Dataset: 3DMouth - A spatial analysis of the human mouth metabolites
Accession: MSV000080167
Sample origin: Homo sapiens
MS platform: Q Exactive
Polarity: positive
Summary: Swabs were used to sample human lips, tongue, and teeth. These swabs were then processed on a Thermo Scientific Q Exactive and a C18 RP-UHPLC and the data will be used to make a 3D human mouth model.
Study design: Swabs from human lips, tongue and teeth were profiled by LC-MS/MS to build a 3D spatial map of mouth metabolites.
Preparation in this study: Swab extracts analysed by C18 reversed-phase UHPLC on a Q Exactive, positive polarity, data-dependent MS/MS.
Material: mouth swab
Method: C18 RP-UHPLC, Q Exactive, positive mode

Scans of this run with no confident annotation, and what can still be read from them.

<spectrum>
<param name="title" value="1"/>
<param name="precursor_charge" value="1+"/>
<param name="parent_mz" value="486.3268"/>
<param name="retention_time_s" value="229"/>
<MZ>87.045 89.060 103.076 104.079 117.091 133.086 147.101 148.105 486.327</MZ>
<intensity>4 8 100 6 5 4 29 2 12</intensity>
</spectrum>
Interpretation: [M+NH4]+ of C22H44O10; best candidate, uncertain: C=CCOCCOCCOCCOCCOCCOCCOCCOCCOCCOC. Confidence 0.59.
Annotated peaks: 486.327 C22H48NO10+ (precursor); 147.101 C7H15O3+; 117.091 C6H13O2+; 103.076 C5H11O2+; 89.060 C4H9O2+
Structure candidates for C22H44O10 [M+NH4]+, most likely first: 0.59 C=CCOCCOCCOCCOCCOCCOCCOCCOCCOCCOC; 0.41 none of these

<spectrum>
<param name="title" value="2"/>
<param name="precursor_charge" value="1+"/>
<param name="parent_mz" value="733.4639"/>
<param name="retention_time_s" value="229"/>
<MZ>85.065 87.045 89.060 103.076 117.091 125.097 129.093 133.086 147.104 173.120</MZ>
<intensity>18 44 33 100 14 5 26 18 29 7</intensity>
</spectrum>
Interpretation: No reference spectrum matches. No formula scored well. Small ions: 125.097 C8H13O+, 89.060 C4H9O2+, 87.045 C4H7O2+. Commonly read as 89.060 (polyethylene glycol unit), though other structures fit.

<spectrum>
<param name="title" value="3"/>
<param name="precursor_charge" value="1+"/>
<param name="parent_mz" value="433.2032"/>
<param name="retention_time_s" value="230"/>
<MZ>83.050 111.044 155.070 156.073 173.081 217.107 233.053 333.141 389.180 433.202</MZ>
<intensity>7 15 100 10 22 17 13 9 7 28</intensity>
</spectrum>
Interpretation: [M+H]+ of C20H32O10; best candidate, uncertain: 1,4,7,14,17,20-hexaoxacyclohexacosane-8,13,21,26-tetrone, O=C1CCCCC(=O)OCCOCCOC(=O)CCCCC(=O)OCCOCCO1. Confidence 0.66.
Annotated peaks: 389.180 C18H29O9+ (C2H4O lost); 217.107 C10H17O5+; 173.081 C8H13O4+; 111.044 C6H7O2+; 83.050 C5H7O+
Structure candidates for C20H32O10 [M+H]+, most likely first: 0.66 1,4,7,14,17,20-hexaoxacyclohexacosane-8,13,21,26-tetrone, O=C1CCCCC(=O)OCCOCCOC(=O)CCCCC(=O)OCCOCCO1; 0.34 none of these

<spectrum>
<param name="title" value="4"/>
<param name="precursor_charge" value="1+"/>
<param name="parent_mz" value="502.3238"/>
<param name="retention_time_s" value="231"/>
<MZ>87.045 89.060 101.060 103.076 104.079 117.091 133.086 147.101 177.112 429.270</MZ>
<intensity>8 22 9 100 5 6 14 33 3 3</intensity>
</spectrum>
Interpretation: Likely formula C22H44O11 ([M+NH4]+, ion C22H48NO11+). Confidence 0.87.
Annotated peaks: 147.101 C7H15O3+; 117.091 C6H13O2+; 103.076 C5H11O2+; 101.060 C5H9O2+; 89.060 C4H9O2+; 87.045 C4H7O2+
Structure candidates, most likely first: 0.07 COCCOCCOCCOCCOCCOCCOCCOCCOCCOCC1CO1 as [M+NH4]+; 0.07 COCCOCCOCCOCCOCCOCCOCCOCCOCCOCCOCN as [M+H]+; 0.07 COCCOCCOCCOCCOCCOCCOCCOCCOCCOCCC=O as [M+NH4]+; 0.04 COCCOCCOCCOCCOCCOCCOCCOCCOCCOCC(C)=O as [M+NH4]+; 0.75 none of these

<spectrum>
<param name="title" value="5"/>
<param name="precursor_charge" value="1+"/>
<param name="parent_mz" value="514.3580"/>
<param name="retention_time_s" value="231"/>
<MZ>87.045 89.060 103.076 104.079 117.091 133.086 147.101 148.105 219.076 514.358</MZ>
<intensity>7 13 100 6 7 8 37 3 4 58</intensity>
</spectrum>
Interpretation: Ion formula probably C24H52NO10+. This ion alone may not settle the call. Confidence 0.65.
Annotated peaks: 514.358 C24H52NO10+ (precursor); 147.101 C7H15O3+; 117.091 C6H13O2+; 103.076 C5H11O2+; 89.060 C4H9O2+; 87.045 C4H7O2+

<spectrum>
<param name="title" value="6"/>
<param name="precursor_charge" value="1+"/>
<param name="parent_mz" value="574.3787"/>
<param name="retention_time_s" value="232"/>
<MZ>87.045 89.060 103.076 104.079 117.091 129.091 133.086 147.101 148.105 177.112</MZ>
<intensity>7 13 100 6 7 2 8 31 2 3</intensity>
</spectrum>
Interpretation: [M+NH4]+ of C26H52O12; best candidate, uncertain: C=CCOCCOCCOCCOCCOCCOCCOCCOCCOCCOCCOCCOC. Confidence 0.50.
Annotated peaks: 147.101 C7H15O3+; 117.091 C6H13O2+; 103.076 C5H11O2+; 89.060 C4H9O2+; 87.045 C4H7O2+
Structure candidates for C26H52O12 [M+NH4]+, most likely first: 0.50 C=CCOCCOCCOCCOCCOCCOCCOCCOCCOCCOCCOCCOC; 0.06 COCCOCCOCCOCCOCCOCCOCCOCCOCCOCCOC1CCCCO1; 0.05 COCCOCCOCCOCCOCCOCCOCCOCCOCCOCCC(=O)OC(C)(C)C; 0.39 none of these

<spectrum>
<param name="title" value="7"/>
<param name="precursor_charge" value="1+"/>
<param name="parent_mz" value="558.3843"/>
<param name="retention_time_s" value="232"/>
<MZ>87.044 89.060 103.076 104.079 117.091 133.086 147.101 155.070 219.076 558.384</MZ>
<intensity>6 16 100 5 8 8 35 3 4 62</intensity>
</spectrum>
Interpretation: Likely formula C26H52O11 ([M+NH4]+, ion C26H56NO11+). Confidence 0.86.
Annotated peaks: 558.384 C26H56NO11+ (precursor); 147.101 C7H15O3+; 117.091 C6H13O2+; 103.076 C5H11O2+; 89.060 C4H9O2+; 87.044 C4H7O2+
Structure candidates, most likely first: 0.08 COCCOCCOCCOCCOCCOCCOCCOCCOCCCCC(=O)OC(C)(C)C as [M+NH4]+ (in silico); 0.07 CCCNCCOCCOCCOCCOCCOCCOCCOCCOCCOCCOCCOC as [M+H]+; 0.03 COCCOCCOCCOCCOCCOCCOCCOCCOC(C)C(=O)OC(C)CC(C)C as [M+NH4]+; 0.82 none of these

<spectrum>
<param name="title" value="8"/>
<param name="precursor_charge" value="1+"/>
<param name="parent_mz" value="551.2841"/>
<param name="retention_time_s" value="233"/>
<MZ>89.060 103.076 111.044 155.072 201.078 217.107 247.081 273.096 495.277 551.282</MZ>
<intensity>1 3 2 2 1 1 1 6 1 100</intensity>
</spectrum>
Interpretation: Likely formula C24H48O11 ([M+K]+, ion C24H48KO11+). This ion alone may not settle the call. Confidence 0.84.
Annotated peaks: 551.282 C24H48KO11+ (precursor); 273.096 C12H17O7+; 247.081 C10H15O7+; 217.107 C10H17O5+; 111.044 C6H7O2+; 103.076 C5H11O2+; 89.060 C4H9O2+
